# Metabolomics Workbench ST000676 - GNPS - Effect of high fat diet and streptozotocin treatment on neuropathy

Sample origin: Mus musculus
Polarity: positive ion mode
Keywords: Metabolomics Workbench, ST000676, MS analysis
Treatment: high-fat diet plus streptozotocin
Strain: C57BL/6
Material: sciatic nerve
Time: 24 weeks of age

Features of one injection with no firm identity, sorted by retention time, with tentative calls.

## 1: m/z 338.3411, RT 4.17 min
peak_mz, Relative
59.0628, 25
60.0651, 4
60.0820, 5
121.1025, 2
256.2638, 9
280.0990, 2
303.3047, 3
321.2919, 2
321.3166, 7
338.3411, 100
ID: The ion is C22H44NO+.

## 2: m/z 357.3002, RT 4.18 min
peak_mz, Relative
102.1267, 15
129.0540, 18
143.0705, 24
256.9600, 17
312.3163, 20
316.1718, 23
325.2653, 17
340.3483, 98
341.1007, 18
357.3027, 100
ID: By mass alone: 143.0705 C7H11O3+, 102.1267 C6H16N+.

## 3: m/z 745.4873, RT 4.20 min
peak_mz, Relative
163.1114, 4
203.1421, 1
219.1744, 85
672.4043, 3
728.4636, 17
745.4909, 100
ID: Tentatively CC(C)(C)c1cc(Cn2c(=O)n(Cc3cc(C(C)(C)C)c(O)c(C(C)(C)C)c3)c(=O)n(Cc3cc(C(C)(C)C)c(O)c(C(C)(C)C)c3)c2=O)ccc1O (C44H61N3O6, [M+NH4]+). Class: Benzene and substituted derivatives. (p = 0.67).
Structure candidates for C44H61N3O6 [M+NH4]+, most likely first: CC(C)(C)c1cc(Cn2c(=O)n(Cc3cc(C(C)(C)C)c(O)c(C(C)(C)C)c3)c(=O)n(Cc3cc(C(C)(C)C)c(O)c(C(C)(C)C)c3)c2=O)ccc1O (67%); not listed (33%)
Fragment ions: 745.4909 = precursor; 728.4636 = C44H62N3O6+; 219.1744 = C15H23O+; 163.1114 = C11H15O+

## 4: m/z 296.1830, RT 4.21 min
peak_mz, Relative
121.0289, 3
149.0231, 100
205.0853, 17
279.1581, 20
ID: Tentatively Dibutyl phthalate, CCCCOC(=O)c1ccccc1C(=O)OCCCC or a related isomer (C16H22O4, [M+NH4]+). Class: Benzene and substituted derivatives. (p = 0.53).
Structure candidates for C16H22O4 [M+NH4]+, most likely first: Dibutyl phthalate, CCCCOC(=O)c1ccccc1C(=O)OCCCC (53%); Diisobutyl phthalate, CC(C)COC(=O)c1ccccc1C(=O)OCC(C)C (3%); not listed (44%)
Fragment ions: 279.1581 = C16H23O4+; 149.0231 = C8H5O3+

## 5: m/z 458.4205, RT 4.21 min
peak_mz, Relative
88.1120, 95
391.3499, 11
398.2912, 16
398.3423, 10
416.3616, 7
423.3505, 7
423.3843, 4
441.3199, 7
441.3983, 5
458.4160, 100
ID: By mass alone: 88.1120 C5H14N+. Formula candidates: C27H56NO4+ (34% of fragment height).

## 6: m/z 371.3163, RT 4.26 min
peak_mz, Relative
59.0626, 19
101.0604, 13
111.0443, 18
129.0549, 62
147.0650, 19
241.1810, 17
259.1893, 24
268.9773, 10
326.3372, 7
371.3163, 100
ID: Tentatively Di(2-ethylhexyl) adipate, CCCCC(CC)COC(=O)CCCCC(=O)OCC(CC)CCCC (C22H42O4, [M+H]+). Class: Fatty Acyls. (p = 0.56).
Structure candidates for C22H42O4 [M+H]+, most likely first: Di(2-ethylhexyl) adipate, CCCCC(CC)COC(=O)CCCCC(=O)OCC(CC)CCCC (56%); Dioctyl adipate, CCCCCCCCOC(=O)CCCCC(=O)OCCCCCCCC (12%); bis(6-methylheptyl) hexanedioate, CC(C)CCCCCOC(=O)CCCCC(=O)OCCCCCC(C)C (4%); not listed (28%)
Fragment ions: 371.3163 = precursor; 259.1893 = C14H27O4+; 241.1810 = C14H25O3+; 147.0650 = C6H11O4+; 129.0549 = C6H9O3+; 111.0443 = C6H7O2+; 101.0604 = C5H9O2+

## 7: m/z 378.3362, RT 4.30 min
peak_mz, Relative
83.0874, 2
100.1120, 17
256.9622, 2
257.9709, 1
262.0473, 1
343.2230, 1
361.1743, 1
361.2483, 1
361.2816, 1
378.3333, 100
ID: The ion is C24H44NO2+. This scan alone may not settle the call. (p = 0.92).
Fragment ions: 378.3333 = precursor; 100.1120 = C6H14N+

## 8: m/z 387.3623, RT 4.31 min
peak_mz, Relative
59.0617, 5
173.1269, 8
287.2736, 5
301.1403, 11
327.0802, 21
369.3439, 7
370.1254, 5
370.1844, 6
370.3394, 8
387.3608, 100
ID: The ion is C27H47O+. This scan alone may not settle the call.

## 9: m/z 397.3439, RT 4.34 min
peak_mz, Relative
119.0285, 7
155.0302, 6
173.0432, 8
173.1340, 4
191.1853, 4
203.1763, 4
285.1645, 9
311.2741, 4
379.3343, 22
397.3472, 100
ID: The ion is C28H45O+. This scan alone may not settle the call.

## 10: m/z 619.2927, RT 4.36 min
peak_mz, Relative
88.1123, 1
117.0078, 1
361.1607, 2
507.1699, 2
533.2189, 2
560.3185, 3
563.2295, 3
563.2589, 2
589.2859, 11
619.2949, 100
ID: Mass differences fit C4H8 to 563.2295. By mass alone: 88.1123 C5H14N+.

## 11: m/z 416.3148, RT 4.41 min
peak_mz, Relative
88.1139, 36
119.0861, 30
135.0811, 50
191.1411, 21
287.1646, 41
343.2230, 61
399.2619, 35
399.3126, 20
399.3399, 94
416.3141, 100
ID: The ion is C26H42NO3+. This scan alone may not settle the call.

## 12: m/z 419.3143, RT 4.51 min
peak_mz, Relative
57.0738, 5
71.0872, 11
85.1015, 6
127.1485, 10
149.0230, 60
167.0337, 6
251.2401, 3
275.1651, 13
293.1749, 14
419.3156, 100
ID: Likely Diisononyl phthalate, CC(C)CCCCCCOC(=O)c1ccccc1C(=O)OCCCCCCC(C)C or a close isomer (C26H42O4, [M+H]+). (p = 0.74).
Structure candidates for C26H42O4 [M+H]+, most likely first: Diisononyl phthalate, CC(C)CCCCCCOC(=O)c1ccccc1C(=O)OCCCCCCC(C)C (74%); Bis(3,5,5-trimethylhexyl) phthalate, CC(CCOC(=O)c1ccccc1C(=O)OCCC(C)CC(C)(C)C)CC(C)(C)C (8%); not listed (18%)
Fragment ions: 419.3156 = precursor; 293.1749 = C17H25O4+; 275.1651 = C17H23O3+; 167.0337 = C8H7O4+; 149.0230 = C8H5O3+; 127.1485 = C9H19+; 85.1015 = C6H13+

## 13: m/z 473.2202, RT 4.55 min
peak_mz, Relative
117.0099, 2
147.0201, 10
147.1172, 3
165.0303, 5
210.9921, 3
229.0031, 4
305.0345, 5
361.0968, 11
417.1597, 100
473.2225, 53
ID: Mass differences fit C4H8 to 417.1597. Formula candidates: C23H39O6P2+ (97% of fragment height).

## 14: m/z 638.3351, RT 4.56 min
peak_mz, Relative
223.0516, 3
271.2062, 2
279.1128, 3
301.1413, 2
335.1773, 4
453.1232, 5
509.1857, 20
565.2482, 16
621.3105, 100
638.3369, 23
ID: Best ion formula, uncertain: C33H54NO7P2+. (p = 0.59).
Structure candidates for C33H50O7P2 [M+NH4]+, most likely first: CC(C)(C)c1ccc(OP2OCC3(CO2)COP(=O)(Oc2ccc(C(C)(C)C)cc2C(C)(C)C)OC3)c(C(C)(C)C)c1 (39%); not listed (61%)
Fragment ions: 638.3369 = precursor; 621.3105 = C33H51O7P2+; 565.2482 = C29H43O7P2+; 509.1857 = C25H35O7P2+; 453.1232 = C21H27O7P2+

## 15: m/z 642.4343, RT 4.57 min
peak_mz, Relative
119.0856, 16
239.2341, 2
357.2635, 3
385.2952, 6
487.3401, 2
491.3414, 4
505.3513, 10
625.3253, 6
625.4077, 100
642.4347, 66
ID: Mass differences fit NH3 to 625.4077. Formula candidates: C38H60NO7+ (83% of fragment height). Top candidate: [M+NH4]+ of C38H56O7. Under C38H60NO7+: fragments: 625.4077 C38H57O7+, 505.3513 C30H49O6+, 385.2952 C22H41O5+, 119.0856 C9H11+.

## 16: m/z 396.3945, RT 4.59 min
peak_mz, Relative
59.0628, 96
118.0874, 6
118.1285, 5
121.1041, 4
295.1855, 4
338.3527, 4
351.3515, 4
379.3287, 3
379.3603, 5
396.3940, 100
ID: Best ion formula, uncertain: C24H50N3O+. This ion alone may not settle the call.

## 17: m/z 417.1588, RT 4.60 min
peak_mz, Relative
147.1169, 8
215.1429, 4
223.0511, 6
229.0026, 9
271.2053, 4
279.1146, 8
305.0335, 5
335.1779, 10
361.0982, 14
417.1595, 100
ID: Likely CC(C)(C)c1ccc(OP2OCC3(COP(O)OC3)CO2)c(C(C)(C)C)c1 (C19H30O6P2, [M+H]+). (p = 0.79).
Structure candidates for C19H30O6P2 [M+H]+, most likely first: CC(C)(C)c1ccc(OP2OCC3(COP(O)OC3)CO2)c(C(C)(C)C)c1 (79%); not listed (21%)
Fragment ions: 417.1595 = precursor; 361.0982 = C15H23O6P2+; 335.1779 = C19H28O3P+; 305.0335 = C11H15O6P2+; 279.1146 = C15H20O3P+; 229.0026 = C5H11O6P2+ (*OP1OCC2(COP(O)OC2)CO1); 223.0511 = C11H12O3P+; 215.1429 = C15H19O+; 147.1169 = C11H15+

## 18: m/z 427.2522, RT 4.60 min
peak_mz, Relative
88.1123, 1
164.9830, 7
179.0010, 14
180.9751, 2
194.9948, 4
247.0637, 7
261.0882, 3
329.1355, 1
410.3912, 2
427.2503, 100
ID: By mass alone: 88.1123 C5H14N+.

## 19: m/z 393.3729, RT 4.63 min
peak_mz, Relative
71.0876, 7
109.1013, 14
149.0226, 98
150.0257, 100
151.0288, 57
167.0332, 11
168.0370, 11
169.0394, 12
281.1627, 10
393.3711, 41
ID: The ion is C26H49O2+. This ion alone may not settle the call. Some main peaks are unassigned, so the spectrum may be mixed.

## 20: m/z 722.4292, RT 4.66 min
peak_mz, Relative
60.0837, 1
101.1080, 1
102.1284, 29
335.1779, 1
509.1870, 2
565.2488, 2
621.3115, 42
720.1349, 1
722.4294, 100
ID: By mass alone: 102.1284 C6H16N+. Formula candidates: C35H64NO14+ (85% of fragment height).

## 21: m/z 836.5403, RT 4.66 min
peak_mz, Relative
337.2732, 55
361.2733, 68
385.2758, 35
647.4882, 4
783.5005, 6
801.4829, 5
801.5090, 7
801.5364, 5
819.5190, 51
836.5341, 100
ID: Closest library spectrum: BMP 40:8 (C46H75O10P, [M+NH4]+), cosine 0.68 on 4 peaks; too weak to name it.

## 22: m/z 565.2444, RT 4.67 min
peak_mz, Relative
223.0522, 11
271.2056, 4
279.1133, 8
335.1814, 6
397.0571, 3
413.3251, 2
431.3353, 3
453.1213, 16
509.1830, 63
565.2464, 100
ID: Best ion formula, uncertain: C29H43O7P2+. (p = 0.58).
Fragment ions: 565.2464 = precursor; 509.1830 = C25H35O7P2+; 453.1213 = C21H27O7P2+; 397.0571 = C17H19O7P2+; 335.1814 = C26H23+; 271.2056 = C19H27O+; 223.0522 = C11H12O3P+

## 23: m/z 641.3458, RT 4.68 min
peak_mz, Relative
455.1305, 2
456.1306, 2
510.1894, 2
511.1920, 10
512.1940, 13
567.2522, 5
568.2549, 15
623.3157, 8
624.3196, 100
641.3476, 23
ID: Mass differences fit NH3 to 624.3196.

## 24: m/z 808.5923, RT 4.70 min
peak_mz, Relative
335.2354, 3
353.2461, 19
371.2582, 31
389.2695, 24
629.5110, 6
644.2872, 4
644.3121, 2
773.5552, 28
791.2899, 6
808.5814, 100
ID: Best ion formula, uncertain: C46H82NO10+. (p = 0.80).
Fragment ions: 773.5552 = C46H77O9+; 629.5110 = C40H69O5+; 389.2695 = C24H37O4+; 371.2582 = C24H35O3+; 353.2461 = C24H33O2+; 335.2354 = C24H31O+

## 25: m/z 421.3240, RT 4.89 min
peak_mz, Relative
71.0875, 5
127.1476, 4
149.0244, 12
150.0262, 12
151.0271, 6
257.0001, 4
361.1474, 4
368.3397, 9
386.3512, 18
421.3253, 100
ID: By mass alone: 127.1476 C9H19+.

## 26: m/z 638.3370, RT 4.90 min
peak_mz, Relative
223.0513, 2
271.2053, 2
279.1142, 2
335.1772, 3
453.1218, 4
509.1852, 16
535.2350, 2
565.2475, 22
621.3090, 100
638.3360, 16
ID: Best ion formula, uncertain: C33H54NO7P2+. (p = 0.59).
Structure candidates for C33H50O7P2 [M+NH4]+, most likely first: CC(C)(C)c1ccc(OP2OCC3(CO2)COP(=O)(Oc2ccc(C(C)(C)C)cc2C(C)(C)C)OC3)c(C(C)(C)C)c1 (39%); not listed (61%)
Fragment ions: 638.3360 = precursor; 621.3090 = C33H51O7P2+; 565.2475 = C29H43O7P2+; 509.1852 = C25H35O7P2+

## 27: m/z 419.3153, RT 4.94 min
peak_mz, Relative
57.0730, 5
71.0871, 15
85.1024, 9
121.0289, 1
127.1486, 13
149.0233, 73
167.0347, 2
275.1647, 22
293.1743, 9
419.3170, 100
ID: Likely Diisononyl phthalate, CC(C)CCCCCCOC(=O)c1ccccc1C(=O)OCCCCCCC(C)C or a close isomer (C26H42O4, [M+H]+). Class: Benzene and substituted derivatives. (p = 0.76).
Structure candidates for C26H42O4 [M+H]+, most likely first: Diisononyl phthalate, CC(C)CCCCCCOC(=O)c1ccccc1C(=O)OCCCCCCC(C)C (76%); Bis(3,5,5-trimethylhexyl) phthalate, CC(CCOC(=O)c1ccccc1C(=O)OCCC(C)CC(C)(C)C)CC(C)(C)C (8%); not listed (16%)
Fragment ions: 419.3170 = precursor; 293.1743 = C17H25O4+; 275.1647 = C17H23O3+; 149.0233 = C8H5O3+; 127.1486 = C9H19+

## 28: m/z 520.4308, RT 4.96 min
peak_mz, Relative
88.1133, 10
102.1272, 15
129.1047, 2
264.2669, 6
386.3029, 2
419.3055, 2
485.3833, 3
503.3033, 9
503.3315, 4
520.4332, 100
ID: By mass alone: 102.1272 C6H16N+.

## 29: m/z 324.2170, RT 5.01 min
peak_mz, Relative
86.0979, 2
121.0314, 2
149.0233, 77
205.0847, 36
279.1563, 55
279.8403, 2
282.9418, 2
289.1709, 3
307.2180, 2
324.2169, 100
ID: The ion is C18H30NO4+. This scan alone may not settle the call.

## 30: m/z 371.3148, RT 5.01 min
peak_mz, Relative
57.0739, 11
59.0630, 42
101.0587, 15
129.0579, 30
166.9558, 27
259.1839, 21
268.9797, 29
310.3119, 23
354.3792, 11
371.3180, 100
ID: The ion is C22H43O4+. This scan alone may not settle the call.

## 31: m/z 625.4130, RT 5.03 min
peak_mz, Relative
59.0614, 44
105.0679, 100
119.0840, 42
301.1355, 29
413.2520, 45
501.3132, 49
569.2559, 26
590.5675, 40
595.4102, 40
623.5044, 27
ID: Best ion formula, uncertain: C37H58N2O4P+. This ion alone may not settle the call.

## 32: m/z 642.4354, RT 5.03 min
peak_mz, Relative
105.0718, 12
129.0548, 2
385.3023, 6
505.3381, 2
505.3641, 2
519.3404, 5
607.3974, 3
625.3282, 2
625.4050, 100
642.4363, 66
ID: Best ion formula, uncertain: C38H60NO7+. (p = 0.51).
Structure candidates for C38H56O7 [M+NH4]+, most likely first: CCCCCCCCCCCCCCCC(=O)OCC(O)C1OC(c2ccc(C)cc2)OC2COC(c3ccc(C)cc3)OC21 (in silico) (10%); not listed (90%)
Fragment ions: 642.4363 = precursor; 625.4050 = C38H57O7+

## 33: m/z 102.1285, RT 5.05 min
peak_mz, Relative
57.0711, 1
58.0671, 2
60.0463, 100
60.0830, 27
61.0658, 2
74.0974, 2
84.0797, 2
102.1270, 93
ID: Best ion formula, uncertain: C6H16N+.

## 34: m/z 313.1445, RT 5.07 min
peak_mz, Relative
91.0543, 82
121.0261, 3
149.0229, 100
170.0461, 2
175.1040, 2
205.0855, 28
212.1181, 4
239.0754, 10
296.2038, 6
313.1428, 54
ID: Likely Benzyl butyl phthalate, CCCCOC(=O)c1ccccc1C(=O)OCc1ccccc1 or a close isomer (C19H20O4, [M+H]+). Class: Benzene and substituted derivatives. (p = 0.72).
Structure candidates for C19H20O4 [M+H]+, most likely first: Benzyl butyl phthalate, CCCCOC(=O)c1ccccc1C(=O)OCc1ccccc1 (72%); not listed (28%)
Fragment ions: 313.1428 = precursor; 205.0855 = C12H13O3+; 149.0229 = C8H5O3+; 91.0543 = C7H7+
